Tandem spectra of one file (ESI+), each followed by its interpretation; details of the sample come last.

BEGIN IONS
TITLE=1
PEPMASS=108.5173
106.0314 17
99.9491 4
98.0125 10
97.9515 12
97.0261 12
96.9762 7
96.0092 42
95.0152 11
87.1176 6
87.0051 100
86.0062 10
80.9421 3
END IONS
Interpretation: Reads as inorganic or metal-containing ion. A better scan would help confirm this. Confidence 0.73. Retention time: 888 s.

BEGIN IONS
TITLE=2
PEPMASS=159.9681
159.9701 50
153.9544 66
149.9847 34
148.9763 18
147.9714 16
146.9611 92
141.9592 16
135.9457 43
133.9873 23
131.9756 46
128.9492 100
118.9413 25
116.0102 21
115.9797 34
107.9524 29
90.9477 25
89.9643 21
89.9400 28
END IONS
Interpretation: Reads as inorganic or metal-containing ion. Confidence 0.80. Retention time: 894 s.

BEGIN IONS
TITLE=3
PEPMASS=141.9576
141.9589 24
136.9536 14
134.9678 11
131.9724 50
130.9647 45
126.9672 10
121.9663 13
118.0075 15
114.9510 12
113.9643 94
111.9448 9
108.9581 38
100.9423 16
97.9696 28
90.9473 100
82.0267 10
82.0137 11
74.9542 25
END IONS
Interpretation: Reads as inorganic or metal-containing ion. Confidence 0.80. Retention time: 897 s.

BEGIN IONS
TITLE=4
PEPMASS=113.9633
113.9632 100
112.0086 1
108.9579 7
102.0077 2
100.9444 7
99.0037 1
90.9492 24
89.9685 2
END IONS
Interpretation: Reads as inorganic or metal-containing ion. Confidence 0.80. Retention time: 896 s.

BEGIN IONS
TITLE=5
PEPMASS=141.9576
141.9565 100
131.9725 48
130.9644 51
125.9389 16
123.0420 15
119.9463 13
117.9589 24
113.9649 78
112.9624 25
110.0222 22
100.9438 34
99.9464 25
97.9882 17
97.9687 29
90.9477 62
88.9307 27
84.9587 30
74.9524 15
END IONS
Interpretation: Reads as inorganic or metal-containing ion. Confidence 0.80. Retention time: 891 s.

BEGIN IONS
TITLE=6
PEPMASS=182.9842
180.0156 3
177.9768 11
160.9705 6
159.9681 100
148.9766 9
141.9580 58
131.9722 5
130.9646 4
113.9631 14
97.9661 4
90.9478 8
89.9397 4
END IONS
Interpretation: Reads as inorganic or metal-containing ion. Confidence 0.80. Retention time: 893 s.

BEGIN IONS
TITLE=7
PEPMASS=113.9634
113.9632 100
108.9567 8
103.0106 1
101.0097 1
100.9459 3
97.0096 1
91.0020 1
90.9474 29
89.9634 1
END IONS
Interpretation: Reads as inorganic or metal-containing ion. Confidence 0.80. Retention time: 894 s.

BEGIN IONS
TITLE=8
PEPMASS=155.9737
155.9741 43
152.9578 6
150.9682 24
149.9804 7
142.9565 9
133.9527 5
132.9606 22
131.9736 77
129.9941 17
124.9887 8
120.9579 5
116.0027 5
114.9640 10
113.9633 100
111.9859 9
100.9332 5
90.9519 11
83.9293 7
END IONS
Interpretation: Reads as inorganic or metal-containing ion. Confidence 0.80. Retention time: 894 s.

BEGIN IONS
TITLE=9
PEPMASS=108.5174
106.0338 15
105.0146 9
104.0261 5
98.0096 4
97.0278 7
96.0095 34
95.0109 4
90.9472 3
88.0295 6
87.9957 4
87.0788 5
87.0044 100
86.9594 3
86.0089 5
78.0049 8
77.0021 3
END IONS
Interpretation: Reads as inorganic or metal-containing ion. A better scan would help confirm this. Confidence 0.74. Retention time: 890 s.

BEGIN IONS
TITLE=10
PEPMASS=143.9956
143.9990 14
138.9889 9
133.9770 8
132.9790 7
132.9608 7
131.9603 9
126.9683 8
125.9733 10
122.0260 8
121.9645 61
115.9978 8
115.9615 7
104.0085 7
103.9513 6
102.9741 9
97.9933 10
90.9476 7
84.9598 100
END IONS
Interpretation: Reads as inorganic or metal-containing ion. Confidence 0.80. Retention time: 890 s.

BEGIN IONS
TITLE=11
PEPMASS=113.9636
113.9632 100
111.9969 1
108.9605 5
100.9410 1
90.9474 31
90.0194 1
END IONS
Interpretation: Reads as inorganic or metal-containing ion. Confidence 0.80. Retention time: 892 s.

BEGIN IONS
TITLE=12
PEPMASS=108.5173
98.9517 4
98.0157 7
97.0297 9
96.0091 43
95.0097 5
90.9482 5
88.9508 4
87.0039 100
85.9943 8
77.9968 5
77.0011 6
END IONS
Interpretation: Reads as inorganic or metal-containing ion. A better scan would help confirm this. Confidence 0.74. Retention time: 889 s.

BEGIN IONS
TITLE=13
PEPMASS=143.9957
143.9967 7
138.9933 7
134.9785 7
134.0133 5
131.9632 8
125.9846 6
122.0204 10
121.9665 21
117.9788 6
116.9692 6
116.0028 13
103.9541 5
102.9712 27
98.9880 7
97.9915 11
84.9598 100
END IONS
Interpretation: Reads as inorganic or metal-containing ion. Confidence 0.80. Retention time: 887 s.

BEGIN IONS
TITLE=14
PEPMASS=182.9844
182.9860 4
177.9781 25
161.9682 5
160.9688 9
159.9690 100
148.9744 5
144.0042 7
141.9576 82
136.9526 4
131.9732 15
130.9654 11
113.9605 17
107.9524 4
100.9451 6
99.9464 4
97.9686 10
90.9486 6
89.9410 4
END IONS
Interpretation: Reads as inorganic or metal-containing ion. Confidence 0.80. Retention time: 892 s.

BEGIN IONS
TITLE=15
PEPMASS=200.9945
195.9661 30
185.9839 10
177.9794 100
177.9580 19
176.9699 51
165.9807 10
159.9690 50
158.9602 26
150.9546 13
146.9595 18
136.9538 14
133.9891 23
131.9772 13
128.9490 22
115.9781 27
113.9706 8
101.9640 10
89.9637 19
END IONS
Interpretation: Reads as inorganic or metal-containing ion. Confidence 0.80. Retention time: 896 s.

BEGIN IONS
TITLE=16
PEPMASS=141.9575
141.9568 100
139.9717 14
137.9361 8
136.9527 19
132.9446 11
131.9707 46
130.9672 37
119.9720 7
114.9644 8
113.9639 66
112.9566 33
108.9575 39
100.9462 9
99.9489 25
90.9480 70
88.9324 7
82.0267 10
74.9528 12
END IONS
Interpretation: Reads as inorganic or metal-containing ion. Confidence 0.80. Retention time: 895 s.

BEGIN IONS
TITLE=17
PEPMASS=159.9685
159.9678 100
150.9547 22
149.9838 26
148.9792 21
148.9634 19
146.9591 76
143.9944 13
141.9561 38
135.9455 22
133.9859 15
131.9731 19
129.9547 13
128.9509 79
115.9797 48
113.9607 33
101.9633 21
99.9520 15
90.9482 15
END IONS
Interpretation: Reads as inorganic or metal-containing ion. Confidence 0.80. Retention time: 893 s.

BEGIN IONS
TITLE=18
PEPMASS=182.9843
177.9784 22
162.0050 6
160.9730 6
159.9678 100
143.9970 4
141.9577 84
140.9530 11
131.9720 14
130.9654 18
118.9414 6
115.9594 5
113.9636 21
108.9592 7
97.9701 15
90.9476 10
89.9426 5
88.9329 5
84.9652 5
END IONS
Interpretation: Reads as inorganic or metal-containing ion. Confidence 0.80. Retention time: 890 s.

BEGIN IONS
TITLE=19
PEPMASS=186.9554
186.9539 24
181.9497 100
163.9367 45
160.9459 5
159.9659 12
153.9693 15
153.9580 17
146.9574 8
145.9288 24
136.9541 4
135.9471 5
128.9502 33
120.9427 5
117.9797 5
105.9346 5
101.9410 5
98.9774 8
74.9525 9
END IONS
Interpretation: Reads as inorganic or metal-containing ion. Confidence 0.80. Retention time: 890 s.

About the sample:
Species: Citrus sinensis
Instrument: maXis 4G
Material: leaf
Extract: ethanol (100%)
Title: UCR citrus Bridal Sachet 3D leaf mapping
